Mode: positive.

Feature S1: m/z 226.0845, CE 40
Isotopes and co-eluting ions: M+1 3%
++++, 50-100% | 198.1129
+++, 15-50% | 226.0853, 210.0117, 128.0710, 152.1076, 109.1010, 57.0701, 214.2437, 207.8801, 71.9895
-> Small ions: 128.0710 C6H10NO2+, 57.0701 C4H9+. Eluted at 2.0 min.

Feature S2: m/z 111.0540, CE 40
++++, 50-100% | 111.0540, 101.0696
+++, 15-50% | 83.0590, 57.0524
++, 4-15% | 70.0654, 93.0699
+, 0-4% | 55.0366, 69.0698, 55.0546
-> Mass differences fit CO to 83.0590. Eluted at 2.0 min.

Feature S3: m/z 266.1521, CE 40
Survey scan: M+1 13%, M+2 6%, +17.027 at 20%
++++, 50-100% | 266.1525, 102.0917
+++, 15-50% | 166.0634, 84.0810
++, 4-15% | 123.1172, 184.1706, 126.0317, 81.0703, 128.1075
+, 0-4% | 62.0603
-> Small ions: 128.1075 C7H14NO+, 123.1172 C9H15+, 102.0917 C5H12NO+, 84.0810 C5H10N+, 81.0703 C6H9+, 62.0603 C2H8NO+. Often a marker: 84.0810 (lysine or pipecolate immonium); isomers are possible. Tentative formulas, best first: C11H25NO4P+ (score 0.32, explains 84%). Eluted at 2.0 min.

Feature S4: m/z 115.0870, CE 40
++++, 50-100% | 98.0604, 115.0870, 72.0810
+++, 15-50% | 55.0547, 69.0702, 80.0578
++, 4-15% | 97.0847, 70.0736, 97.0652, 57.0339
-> Mass differences fit NH3 to 98.0604, HNCO to 72.0810. Tentative formulas, best first: C5H11N2O+ (score 0.91, explains 59%). Top candidate: [M+H]+ of C5H10N2O. Under C5H11N2O+: main product ions: 98.0604 C5H8NO+, 72.0810 C4H10N+, 57.0339 C3H5O+, 55.0547 C4H7+. The spectrum may be mixed. Eluted at 2.0 min.

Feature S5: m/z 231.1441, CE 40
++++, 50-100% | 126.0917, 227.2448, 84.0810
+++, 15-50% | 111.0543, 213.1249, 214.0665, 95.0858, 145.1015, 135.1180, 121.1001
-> Small ions: 126.0917 C7H12NO+, 84.0810 C5H10N+. Often a marker: 84.0810 (lysine or pipecolate immonium); isomers are possible. Eluted at 2.0 min.

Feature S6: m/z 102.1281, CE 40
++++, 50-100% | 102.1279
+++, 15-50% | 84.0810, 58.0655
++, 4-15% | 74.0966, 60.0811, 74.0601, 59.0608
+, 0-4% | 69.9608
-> Composition C6H16N+; not identified further. Class: Organonitrogen compounds. Eluted at 2.0 min.
Annotated peaks: 58.0655 = C3H8N+ (C3H8 lost) | 60.0811 = C3H10N+ (C3H6 lost) | 74.0966 = C4H12N+ (C2H4 lost) | 102.1279 = C6H16N+ (precursor)

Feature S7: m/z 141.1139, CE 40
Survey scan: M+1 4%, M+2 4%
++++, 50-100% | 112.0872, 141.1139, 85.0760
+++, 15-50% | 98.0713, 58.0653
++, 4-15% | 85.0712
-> Likely Methenamine, C1N2CN3CN1CN(C2)C3 or a close isomer (C6H12N4, [M+H]+). Class: Diazinanes. Eluted at 2.0 min.
Annotated peaks: 58.0653 = C3H8N+ (C3H5N3 lost) | 85.0760 = C4H9N2+ (C2H4N2 lost) | 98.0713 = C4H8N3+ (C2H5N lost) | 112.0872 = C5H10N3+ (CH3N lost) | 141.1139 = C6H13N4+ (precursor)
Chance of each structure for C6H12N4 [M+H]+: Methenamine, C1N2CN3CN1CN(C2)C3, p=45% | other, p=55%

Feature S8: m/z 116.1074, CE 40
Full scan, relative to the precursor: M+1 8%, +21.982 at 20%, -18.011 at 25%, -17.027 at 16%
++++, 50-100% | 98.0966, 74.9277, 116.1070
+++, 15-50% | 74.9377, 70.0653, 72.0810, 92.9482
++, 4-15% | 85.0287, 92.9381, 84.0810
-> Composition C6H14NO+; not identified further. May be an in-source fragment. Eluted at 2.0 min.

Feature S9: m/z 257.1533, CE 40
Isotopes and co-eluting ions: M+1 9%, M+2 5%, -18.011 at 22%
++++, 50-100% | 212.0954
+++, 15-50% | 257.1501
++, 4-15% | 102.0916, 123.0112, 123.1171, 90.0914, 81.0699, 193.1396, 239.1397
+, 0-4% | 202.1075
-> Mass differences fit C2H7N to 212.0954. Small ions: 123.1171 C9H15+, 90.0914 C4H12NO+, 81.0699 C6H9+. Eluted at 2.0 min.

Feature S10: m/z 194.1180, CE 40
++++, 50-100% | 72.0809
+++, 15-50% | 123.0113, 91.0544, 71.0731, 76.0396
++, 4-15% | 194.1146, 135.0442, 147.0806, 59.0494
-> Small ions: 91.0544 C7H7+, 76.0396 C2H6NO2+, 72.0809 C4H10N+. Often a marker: 91.0544 (benzyl or tropylium); isomers are possible. The spectrum may be mixed. Eluted at 2.0 min.

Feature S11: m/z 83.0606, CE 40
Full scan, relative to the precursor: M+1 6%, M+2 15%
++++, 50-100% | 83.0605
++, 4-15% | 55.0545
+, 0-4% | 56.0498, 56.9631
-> Likely formula C4H6N2 ([M+H]+, ion C4H7N2+). Eluted at 2.0 min.

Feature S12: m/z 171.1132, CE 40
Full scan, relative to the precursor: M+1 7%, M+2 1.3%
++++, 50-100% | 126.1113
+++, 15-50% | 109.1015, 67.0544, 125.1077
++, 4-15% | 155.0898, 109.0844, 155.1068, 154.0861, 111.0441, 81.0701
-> Composition C8H15N2O2+; not identified further. Much of the strong signal is not assigned to this ion. Eluted at 2.0 min.

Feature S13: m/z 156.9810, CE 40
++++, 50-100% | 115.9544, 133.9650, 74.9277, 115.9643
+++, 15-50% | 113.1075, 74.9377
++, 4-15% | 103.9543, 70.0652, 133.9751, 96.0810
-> Unassigned. The spectrum may be mixed. Eluted at 2.0 min.

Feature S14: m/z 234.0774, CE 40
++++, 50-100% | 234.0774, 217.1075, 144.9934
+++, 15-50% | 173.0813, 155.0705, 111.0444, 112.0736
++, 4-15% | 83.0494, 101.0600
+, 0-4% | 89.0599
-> Likely formula C7H17NO4S ([M+Na]+, ion C7H17NNaO4S+). The spectrum may be mixed. Eluted at 2.0 min.

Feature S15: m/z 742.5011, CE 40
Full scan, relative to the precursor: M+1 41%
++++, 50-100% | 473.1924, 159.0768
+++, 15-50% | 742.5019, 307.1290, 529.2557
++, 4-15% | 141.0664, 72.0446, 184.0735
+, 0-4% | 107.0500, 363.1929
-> Ion formula probably C42H68N3O8+. Eluted at 2.0 min.
Annotated peaks: 72.0446 = C3H6NO+ | 141.0664 = C6H9N2O2+ | 159.0768 = C6H11N2O3+ | 307.1290 = C15H19N2O5+ | 473.1924 = C24H29N2O8+ | 529.2557 = C28H37N2O8+ | 742.5019 = C42H68N3O8+ (precursor)

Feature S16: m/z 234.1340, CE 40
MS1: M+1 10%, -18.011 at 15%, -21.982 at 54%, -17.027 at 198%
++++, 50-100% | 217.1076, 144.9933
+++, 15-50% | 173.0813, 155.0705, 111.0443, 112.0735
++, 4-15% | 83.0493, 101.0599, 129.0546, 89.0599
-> Likely Lactone G (AA-DEG), O=C1CCCCC(=O)OCCOCCO1 or a close isomer (C10H16O5, [M+NH4]+). Eluted at 2.0 min.
Annotated peaks: 83.0493 = C5H7O+ | 89.0599 = C4H9O2+ | 101.0599 = C5H9O2+ | 111.0443 = C6H7O2+ | 129.0546 = C6H9O3+ | 155.0705 = C8H11O3+ (C2H9NO2 lost) | 173.0813 = C8H13O4+ (C2H7NO lost) | 217.1076 = C10H17O5+ (NH3 lost)
Chance of each structure for C10H16O5 [M+NH4]+: Lactone G (AA-DEG), O=C1CCCCC(=O)OCCOCCO1, p=39% | 9,10-dimethyl-1,4,7-trioxacycloundecane-8,11-dione, CC1C(=O)OCCOCCOC(=O)C1C, p=3% | other, p=58%

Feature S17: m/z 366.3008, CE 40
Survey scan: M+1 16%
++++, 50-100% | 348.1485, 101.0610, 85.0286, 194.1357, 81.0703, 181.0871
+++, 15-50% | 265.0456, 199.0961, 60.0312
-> Ion formula probably C22H40NO3+. Eluted at 2.0 min.

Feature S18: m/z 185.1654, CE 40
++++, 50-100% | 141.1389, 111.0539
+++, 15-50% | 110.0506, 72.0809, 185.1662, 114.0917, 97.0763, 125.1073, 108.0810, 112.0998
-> Ion formula probably C10H21N2O+. The spectrum may be mixed. Eluted at 2.0 min.
Annotated peaks: 72.0809 = C4H10N+ | 97.0763 = C5H9N2+ (C5H12O lost) | 108.0810 = C7H10N+ (C3H11NO lost) | 114.0917 = C6H12NO+ (C4H9N lost) | 125.1073 = C7H13N2+ (C3H8O lost) | 141.1389 = C8H17N2+ (C2H4O lost) | 185.1662 = C10H21N2O+ (precursor)

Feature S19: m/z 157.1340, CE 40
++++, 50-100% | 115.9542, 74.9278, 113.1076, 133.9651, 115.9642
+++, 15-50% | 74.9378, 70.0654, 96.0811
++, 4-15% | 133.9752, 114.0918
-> Composition C8H17N2O+; not identified further. Another ion of the same compound would help confirm this. Much of the strong signal is not assigned to this ion. The spectrum may be mixed. Eluted at 2.0 min.

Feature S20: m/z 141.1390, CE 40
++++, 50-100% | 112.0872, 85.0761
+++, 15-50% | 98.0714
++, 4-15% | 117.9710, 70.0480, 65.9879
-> Ion formula probably C8H17N2+. The spectrum may be mixed. Eluted at 2.0 min.

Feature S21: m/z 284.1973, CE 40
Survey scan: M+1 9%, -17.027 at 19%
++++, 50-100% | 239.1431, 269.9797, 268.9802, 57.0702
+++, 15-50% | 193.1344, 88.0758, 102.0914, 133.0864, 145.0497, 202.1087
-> Ion formula probably C14H26N3O3+. This spectrum alone may not be enough to confirm it. Eluted at 2.1 min.

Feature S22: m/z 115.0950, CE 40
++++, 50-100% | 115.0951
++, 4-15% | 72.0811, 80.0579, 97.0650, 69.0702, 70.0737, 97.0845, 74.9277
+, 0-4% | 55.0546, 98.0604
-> Mass differences fit H2O to 97.0845, H2O + NH3 to 80.0579, CH3NO to 70.0737. The spectrum may be mixed. Eluted at 2.1 min.

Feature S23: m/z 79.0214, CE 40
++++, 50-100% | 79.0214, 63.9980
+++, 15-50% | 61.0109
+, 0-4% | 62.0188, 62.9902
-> Likely Dimethyl sulfoxide, C[S+](C)[O-] or a close isomer (C2H6OS, [M+H]+). Eluted at 2.1 min.
Annotated peaks: 61.0109 = C2H5S+ (H2O lost) | 62.9902 = CH3OS+ (CH4 lost) | 79.0214 = C2H7OS+ (precursor)
Chance of each structure for C2H6OS [M+H]+: Dimethyl sulfoxide, C[S+](C)[O-], p=45% | other, p=55%

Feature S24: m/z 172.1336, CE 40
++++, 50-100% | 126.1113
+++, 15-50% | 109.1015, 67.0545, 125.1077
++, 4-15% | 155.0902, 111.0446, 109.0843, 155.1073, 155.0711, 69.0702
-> Composition C9H18NO2+; not identified further. The spectrum may be mixed. Eluted at 2.1 min.

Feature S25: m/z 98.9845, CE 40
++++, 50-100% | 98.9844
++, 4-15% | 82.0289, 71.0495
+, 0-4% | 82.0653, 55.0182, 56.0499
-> Ion formula probably H4O4P+. May be an in-source fragment. Eluted at 2.1 min.

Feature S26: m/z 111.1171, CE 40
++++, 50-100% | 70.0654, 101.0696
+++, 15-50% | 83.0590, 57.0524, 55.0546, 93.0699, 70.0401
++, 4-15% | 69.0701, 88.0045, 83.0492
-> Small ions: 69.0701 C5H9+, 55.0546 C4H7+. The spectrum may be mixed. Eluted at 2.1 min.

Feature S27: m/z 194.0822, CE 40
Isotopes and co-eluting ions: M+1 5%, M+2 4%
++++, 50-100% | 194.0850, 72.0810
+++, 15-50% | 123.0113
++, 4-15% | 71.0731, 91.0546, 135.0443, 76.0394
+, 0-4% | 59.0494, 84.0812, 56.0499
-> Small ions: 91.0546 C7H7+, 76.0394 C2H6NO2+, 72.0810 C4H10N+. Eluted at 2.1 min.

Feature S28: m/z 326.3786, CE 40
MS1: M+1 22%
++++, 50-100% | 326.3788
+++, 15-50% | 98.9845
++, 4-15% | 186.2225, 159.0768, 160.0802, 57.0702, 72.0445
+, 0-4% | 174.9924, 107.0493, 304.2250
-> Ion formula probably C22H48N+. This spectrum alone may not be enough to confirm it. Eluted at 2.1 min.

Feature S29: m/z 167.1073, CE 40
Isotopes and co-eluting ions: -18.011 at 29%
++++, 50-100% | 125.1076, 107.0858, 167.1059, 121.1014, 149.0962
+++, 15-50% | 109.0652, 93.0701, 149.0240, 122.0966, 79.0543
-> Mass differences fit H2O to 149.0962, CH2O2 to 121.1014, C2H4O2 to 107.0858. Small ions: 149.0962 C10H13O+, 125.1076 C7H13N2+, 122.0966 C8H12N+, 121.1014 C9H13+, 109.0652 C7H9O+, 107.0858 C8H11+, 93.0701 C7H9+, 79.0543 C6H7+. Eluted at 2.1 min.

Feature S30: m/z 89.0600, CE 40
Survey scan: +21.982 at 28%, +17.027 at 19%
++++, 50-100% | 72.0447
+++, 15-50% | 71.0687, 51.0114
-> Ion formula probably C4H9O2+. Eluted at 2.1 min.

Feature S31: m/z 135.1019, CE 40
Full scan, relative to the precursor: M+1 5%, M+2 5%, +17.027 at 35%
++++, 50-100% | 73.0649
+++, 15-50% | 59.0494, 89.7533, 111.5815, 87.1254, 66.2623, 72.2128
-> Composition C6H15O3+; not identified further. A better scan would help confirm this. Much of the strong signal is not assigned to this ion. Eluted at 2.2 min.

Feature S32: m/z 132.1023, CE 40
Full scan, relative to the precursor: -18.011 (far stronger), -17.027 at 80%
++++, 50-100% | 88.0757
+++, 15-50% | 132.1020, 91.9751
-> Likely formula C6H13NO2 ([M+H]+, ion C6H14NO2+). A better scan would help confirm this. Eluted at 2.3 min.
Annotated peaks: 88.0757 = C4H10NO+ (C2H4O lost) | 132.1020 = C6H14NO2+ (precursor)
Chance of each structure for C6H13NO2 [M+H]+: 4-(2-Hydroxyethyl)morpholine, OCCN1CCOCC1, p=31% | other, p=69%

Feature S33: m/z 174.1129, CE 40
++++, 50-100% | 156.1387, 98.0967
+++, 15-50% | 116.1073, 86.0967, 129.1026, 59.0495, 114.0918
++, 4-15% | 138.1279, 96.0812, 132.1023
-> Likely formula C8H15NO3 ([M+H]+, ion C8H16NO3+). The spectrum may be mixed. Eluted at 2.3 min.
Annotated peaks: 59.0495 = C3H7O+ | 86.0967 = C5H12N+ (C3H4O3 lost) | 96.0812 = C6H10N+ (C2H6O3 lost) | 98.0967 = C6H12N+ (C2H4O3 lost) | 114.0918 = C6H12NO+ (C2H4O2 lost) | 116.1073 = C6H14NO+ (C2H2O2 lost) | 132.1023 = C6H14NO2+ (C2H2O lost)
Chance of each structure for C8H15NO3 [M+H]+: N-acetyl-l-leucine, CC(=O)NC(CC(C)C)C(=O)O, p=10% | other, p=90%

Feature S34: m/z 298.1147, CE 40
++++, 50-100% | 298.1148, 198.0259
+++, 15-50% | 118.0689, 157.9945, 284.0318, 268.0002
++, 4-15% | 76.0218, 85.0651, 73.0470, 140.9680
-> Small ions: 85.0651 C5H9O+. Eluted at 2.3 min.

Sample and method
Acquired on: Thermo Q Exactive HF-X Orbitrap
Sample metadata: method: positive ion data-dependent MS/MS; run type: pooled QC; material: Blood (serum); chromatography: HILIC; SeQuant ZIC- pHILIC (150 x 2.1mm,5um)
Title: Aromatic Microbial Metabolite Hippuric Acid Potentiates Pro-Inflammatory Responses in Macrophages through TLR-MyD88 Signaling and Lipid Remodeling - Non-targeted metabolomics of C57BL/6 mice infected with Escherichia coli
